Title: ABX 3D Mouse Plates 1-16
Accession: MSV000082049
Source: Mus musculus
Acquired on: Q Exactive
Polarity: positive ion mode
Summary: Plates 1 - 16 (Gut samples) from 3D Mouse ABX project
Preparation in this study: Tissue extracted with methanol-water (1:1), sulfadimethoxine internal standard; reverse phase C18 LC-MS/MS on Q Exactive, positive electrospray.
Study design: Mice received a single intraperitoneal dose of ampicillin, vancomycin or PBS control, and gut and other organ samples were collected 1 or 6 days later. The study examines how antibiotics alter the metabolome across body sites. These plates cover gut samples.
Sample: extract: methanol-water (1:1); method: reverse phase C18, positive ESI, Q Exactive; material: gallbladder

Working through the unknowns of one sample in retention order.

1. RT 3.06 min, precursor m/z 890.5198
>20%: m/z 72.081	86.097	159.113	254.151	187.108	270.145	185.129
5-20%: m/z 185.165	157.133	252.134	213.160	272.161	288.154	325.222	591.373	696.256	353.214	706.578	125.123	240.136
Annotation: Fragments with one fitting formula: 159.113 C7H15N2O2+, 157.133 C8H17N2O+, 86.097 C5H12N+, 72.081 C4H10N+. Often a marker: 86.097 (leucine or isoleucine immonium); isomers are possible.

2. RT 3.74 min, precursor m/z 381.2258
>20%: m/z 289.180 [C18H25O3+]	381.229 [C21H33O6+ precursor]	57.034 [C3H5O+]	235.169 [C15H23O2+]	109.065 [C7H9O+]	233.154 [C15H21O2+]	119.086 [C9H11+]	95.086 [C7H11+]	179.143 [C12H19O+]	93.070 [C7H9+]	107.086 [C8H11+]	81.070 [C6H9+]	133.101 [C10H13+]	121.101 [C9H13+]	105.070 [C8H9+]	145.101 [C11H13+]	131.086 [C10H11+]	126.022	107.049 [C7H7O+]	161.133 [C12H17+]	159.080 [C11H11O+]	263.164 [C16H23O3+]	91.054 [C7H7+]	271.169 [C18H23O2+]	205.159 [C14H21O+]	79.054 [C6H7+]	67.055 [C5H7+]	147.081 [C10H11O+]	261.185 [C17H25O2+]	163.112 [C11H15O+]	133.065 [C9H9O+]	135.080 [C9H11O+]	171.117 [C13H15+]	161.096 [C11H13O+]
5-20%: m/z 135.117 [C10H15+]	109.101 [C8H13+]
Annotation: Best ion formula, uncertain: C21H33O6+. (p = 0.75)

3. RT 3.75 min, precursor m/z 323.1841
>20%: m/z 323.186 [C18H27O5+ precursor]	249.149 [C15H21O3+]	81.034 [C5H5O+]	95.049 [C6H7O+]	121.065 [C8H9O+]	81.070 [C6H9+]	185.133 [C14H17+]	231.139 [C15H19O2+]	117.070 [C9H9+]	91.054 [C7H7+]	213.128 [C15H17O+]	105.070 [C8H9+]
5-20%: m/z 67.055 [C5H7+]	79.054 [C6H7+]	203.144 [C14H19O+]	121.101 [C9H13+]	93.070 [C7H9+]	131.086 [C10H11+]	133.065 [C9H9O+]	95.085 [C7H11+]	119.086 [C9H11+]	143.085 [C11H11+]	107.086 [C8H11+]	205.123 [C13H17O2+]	159.117 [C12H15+]	129.070 [C10H9+]	97.065 [C6H9O+]	137.060 [C8H9O2+]	221.155 [C14H21O2+]	109.065 [C7H9O+]	133.101 [C10H13+]	135.117 [C10H15+]	83.049 [C5H7O+]	107.049 [C7H7O+]	305.175 [C18H25O4+]	139.112 [C9H15O+]
Annotation: Best ion formula, uncertain: C18H27O5+. Another ion of the same compound would help confirm this. (p = 0.74)

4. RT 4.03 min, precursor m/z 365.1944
>20%: m/z 319.152 [C16H24NaO5+]	365.194 [C18H30NaO6+ precursor]	273.184 [C18H25O2+]	321.167 [C16H26NaO5+]
5-20%: m/z 291.195 [C18H27O3+]	107.085 [C8H11+]	93.070 [C7H9+]	81.070 [C6H9+]	105.070 [C8H9+]	119.086 [C9H11+]	133.101 [C10H13+]	95.086 [C7H11+]	121.101 [C9H13+]	145.101 [C11H13+]	79.054 [C6H7+]	161.096 [C11H13O+]	91.054 [C7H7+]	67.054 [C5H7+]	123.081 [C8H11O+]	320.155	157.101 [C12H13+]	135.117 [C10H15+]	131.085 [C10H11+]	163.112 [C11H15O+]	147.117 [C11H15+]	109.101 [C8H13+]	347.185	213.164 [C16H21+]	255.175
<5%: m/z 135.081 [C9H11O+]	111.080 [C7H11O+]	171.117 [C13H15+]	147.081 [C10H11O+]	55.055 [C4H7+]	143.086 [C11H11+]	57.034 [C3H5O+]
Annotation: Best ion formula, uncertain: C18H30NaO6+. (p = 0.63)

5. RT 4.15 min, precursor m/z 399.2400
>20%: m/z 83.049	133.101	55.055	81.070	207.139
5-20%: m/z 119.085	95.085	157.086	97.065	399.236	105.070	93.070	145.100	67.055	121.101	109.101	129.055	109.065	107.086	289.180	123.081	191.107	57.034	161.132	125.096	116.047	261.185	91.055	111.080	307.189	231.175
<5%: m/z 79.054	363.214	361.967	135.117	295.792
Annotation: Fragments with one fitting formula: 161.132 C12H17+, 157.086 C8H13O3+, 133.101 C10H13+, 129.055 C6H9O3+, 125.096 C8H13O+, 123.081 C8H11O+, 121.101 C9H13+, 119.085 C9H11+, 111.080 C7H11O+, 109.101 C8H13+, 109.065 C7H9O+, 107.086 C8H11+, 105.070 C8H9+, 97.065 C6H9O+, 95.085 C7H11+, 93.070 C7H9+, 91.055 C7H7+, 83.049 C5H7O+, 81.070 C6H9+, 67.055 C5H7+, 57.034 C3H5O+, 55.055 C4H7+.

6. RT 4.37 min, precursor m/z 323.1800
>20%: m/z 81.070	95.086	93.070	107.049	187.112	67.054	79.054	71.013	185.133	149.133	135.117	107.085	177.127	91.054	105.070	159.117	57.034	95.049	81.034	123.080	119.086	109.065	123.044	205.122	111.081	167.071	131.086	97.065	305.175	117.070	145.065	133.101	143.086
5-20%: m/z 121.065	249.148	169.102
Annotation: Fragments with one fitting formula: 159.117 C12H15+, 149.133 C11H17+, 143.086 C11H11+, 135.117 C10H15+, 133.101 C10H13+, 131.086 C10H11+, 123.080 C8H11O+, 123.044 C7H7O2+, 121.065 C8H9O+, 119.086 C9H11+, 117.070 C9H9+, 111.081 C7H11O+, 109.065 C7H9O+, 107.085 C8H11+, 107.049 C7H7O+, 105.070 C8H9+, 97.065 C6H9O+, 95.086 C7H11+, 95.049 C6H7O+, 93.070 C7H9+, 91.054 C7H7+, 81.070 C6H9+, 81.034 C5H5O+, 79.054 C6H7+, 71.013 C3H3O2+, 67.054 C5H7+, 57.034 C3H5O+. Often a marker: 91.054 (benzyl or tropylium); isomers are possible. Tentative formulas, best first: C22H24FO+, score 0.36.

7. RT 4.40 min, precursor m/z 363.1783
>20%: m/z 363.178 [C18H28NaO6+ precursor]
5-20%: m/z 111.044 [C6H7O2+]	83.049 [C5H7O+]	289.180 [C18H25O3+]	159.081 [C11H11O+]	57.034 [C3H5O+]	271.169 [C18H23O2+]	147.081 [C10H11O+]	93.070 [C7H9+]	119.086 [C9H11+]	81.070 [C6H9+]	91.054 [C7H7+]	79.054 [C6H7+]	261.185 [C17H25O2+]	107.049 [C7H7O+]	145.101 [C11H13+]	131.086 [C10H11+]	67.055 [C5H7+]	105.070 [C8H9+]	161.096 [C11H13O+]	109.065 [C7H9O+]	133.101 [C10H13+]	135.080 [C9H11O+]	95.049 [C6H7O+]	233.154 [C15H21O2+]	107.085 [C8H11+]
<5%: m/z 121.065 [C8H9O+]	173.096 [C12H13O+]	205.159 [C14H21O+]	95.086 [C7H11+]	129.070 [C10H9+]	177.128 [C12H17O+]	133.065 [C9H9O+]	117.070 [C9H9+]	145.065 [C10H9O+]	55.055 [C4H7+]
Annotation: Best ion formula, uncertain: C18H28NaO6+. Another ion of the same compound would help confirm this. (p = 0.70)

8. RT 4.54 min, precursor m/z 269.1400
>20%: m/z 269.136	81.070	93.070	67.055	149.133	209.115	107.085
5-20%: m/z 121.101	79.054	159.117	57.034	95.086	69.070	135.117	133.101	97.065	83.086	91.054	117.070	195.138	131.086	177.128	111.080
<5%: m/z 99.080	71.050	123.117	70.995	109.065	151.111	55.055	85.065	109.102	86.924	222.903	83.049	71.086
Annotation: Fragments with one fitting formula: 159.117 C12H15+, 149.133 C11H17+, 135.117 C10H15+, 133.101 C10H13+, 131.086 C10H11+, 121.101 C9H13+, 117.070 C9H9+, 111.080 C7H11O+, 107.085 C8H11+, 99.080 C6H11O+, 97.065 C6H9O+, 95.086 C7H11+, 93.070 C7H9+, 91.054 C7H7+, 83.086 C6H11+, 81.070 C6H9+, 79.054 C6H7+, 69.070 C5H9+, 67.055 C5H7+, 57.034 C3H5O+. Often a marker: 91.054 (benzyl or tropylium); isomers are possible. Tentative formulas, best first: C15H17N4O+, score 0.21.

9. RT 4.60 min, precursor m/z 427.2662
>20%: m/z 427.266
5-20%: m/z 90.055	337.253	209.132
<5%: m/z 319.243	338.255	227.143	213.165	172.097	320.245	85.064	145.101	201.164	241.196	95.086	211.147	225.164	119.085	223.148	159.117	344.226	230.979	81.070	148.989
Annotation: Fragments with one fitting formula: 172.097 C8H14NO3+, 159.117 C12H15+, 145.101 C11H13+, 119.085 C9H11+, 95.086 C7H11+, 90.055 C3H8NO2+, 85.064 C5H9O+, 81.070 C6H9+.

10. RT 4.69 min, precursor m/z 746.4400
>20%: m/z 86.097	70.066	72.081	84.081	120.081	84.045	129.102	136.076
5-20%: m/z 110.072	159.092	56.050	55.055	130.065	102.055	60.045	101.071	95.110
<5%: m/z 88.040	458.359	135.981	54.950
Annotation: Fragments with one fitting formula: 136.076 C8H10NO+, 130.065 C9H8N+, 129.102 C6H13N2O+, 120.081 C8H10N+, 110.072 C5H8N3+, 102.055 C4H8NO2+, 101.071 C4H9N2O+, 86.097 C5H12N+, 84.081 C5H10N+, 84.045 C4H6NO+, 72.081 C4H10N+, 70.066 C4H8N+, 60.045 C2H6NO+, 56.050 C3H6N+, 55.055 C4H7+. Often a marker: 136.076 (tyrosine immonium), 120.081 (phenylalanine immonium), 110.072 (histidine immonium); isomers are possible.

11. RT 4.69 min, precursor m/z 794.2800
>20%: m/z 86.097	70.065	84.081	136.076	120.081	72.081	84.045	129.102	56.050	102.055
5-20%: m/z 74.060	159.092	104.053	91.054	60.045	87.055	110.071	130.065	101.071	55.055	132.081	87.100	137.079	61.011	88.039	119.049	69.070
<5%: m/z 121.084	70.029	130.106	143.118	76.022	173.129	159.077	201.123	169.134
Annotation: Fragments with one fitting formula: 159.092 C10H11N2+, 136.076 C8H10NO+, 132.081 C9H10N+, 130.065 C9H8N+, 129.102 C6H13N2O+, 120.081 C8H10N+, 110.071 C5H8N3+, 102.055 C4H8NO2+, 101.071 C4H9N2O+, 91.054 C7H7+, 88.039 C3H6NO2+, 87.055 C3H7N2O+, 86.097 C5H12N+, 84.081 C5H10N+, 84.045 C4H6NO+, 74.060 C3H8NO+, 72.081 C4H10N+, 70.065 C4H8N+, 69.070 C5H9+, 60.045 C2H6NO+, 56.050 C3H6N+, 55.055 C4H7+. Often a marker: 159.092 (tryptophan immonium), 136.076 (tyrosine immonium), 120.081 (phenylalanine immonium); isomers are possible.

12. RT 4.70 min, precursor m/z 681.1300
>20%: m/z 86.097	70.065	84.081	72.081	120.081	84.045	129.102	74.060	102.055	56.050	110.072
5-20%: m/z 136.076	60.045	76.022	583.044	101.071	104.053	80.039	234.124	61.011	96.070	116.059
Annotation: Fragments with one fitting formula: 136.076 C8H10NO+, 129.102 C6H13N2O+, 120.081 C8H10N+, 110.072 C5H8N3+, 102.055 C4H8NO2+, 101.071 C4H9N2O+, 86.097 C5H12N+, 84.081 C5H10N+, 84.045 C4H6NO+, 74.060 C3H8NO+, 72.081 C4H10N+, 70.065 C4H8N+, 60.045 C2H6NO+, 56.050 C3H6N+. Often a marker: 120.081 (phenylalanine immonium), 110.072 (histidine immonium), 86.097 (leucine or isoleucine immonium); isomers are possible.

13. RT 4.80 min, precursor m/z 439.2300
>20%: m/z 337.162 [C16H26NaO6+]	269.137 [C12H22NaO5+]
5-20%: m/z 363.178 [C18H28NaO6+]	169.048 [C6H10NaO4+]	335.184 [C17H28NaO5+]	379.210 [C19H32NaO6+]	227.089 [C9H16NaO5+]	339.179 [C16H28NaO6+]	338.168	421.218
<5%: m/z 260.769	138.113	100.972	63.961
Annotation: Best ion formula, uncertain: C21H36NaO8+. (p = 0.69)

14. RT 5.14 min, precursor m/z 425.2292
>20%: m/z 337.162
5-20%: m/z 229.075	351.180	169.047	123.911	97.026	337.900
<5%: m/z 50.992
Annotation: Best ion formula, uncertain: C21H38KO6+. Another ion of the same compound would help confirm this. Much of the strong signal is not assigned to this ion.

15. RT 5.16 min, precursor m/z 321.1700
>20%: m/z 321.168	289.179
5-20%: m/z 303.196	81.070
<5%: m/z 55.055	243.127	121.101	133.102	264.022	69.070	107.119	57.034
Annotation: Tentative formulas, best first: C18H25O5+, score 0.82. If right, neutral C18H24O5, [M+H]+. Assuming C18H25O5+: peaks explained: 133.102 C10H13+, 121.101 C9H13+, 81.070 C6H9+, 69.070 C5H9+, 57.034 C3H5O+, 55.055 C4H7+.

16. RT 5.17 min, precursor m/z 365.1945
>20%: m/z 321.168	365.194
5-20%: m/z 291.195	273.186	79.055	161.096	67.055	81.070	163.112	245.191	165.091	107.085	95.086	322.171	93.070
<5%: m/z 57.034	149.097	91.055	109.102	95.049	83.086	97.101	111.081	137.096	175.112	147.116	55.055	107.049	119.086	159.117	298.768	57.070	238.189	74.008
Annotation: Neutral losses: C2H2O3 to 291.195. Fragments with one fitting formula: 165.091 C10H13O2+, 163.112 C11H15O+, 161.096 C11H13O+, 107.085 C8H11+, 95.086 C7H11+, 93.070 C7H9+, 81.070 C6H9+, 79.055 C6H7+, 67.055 C5H7+.
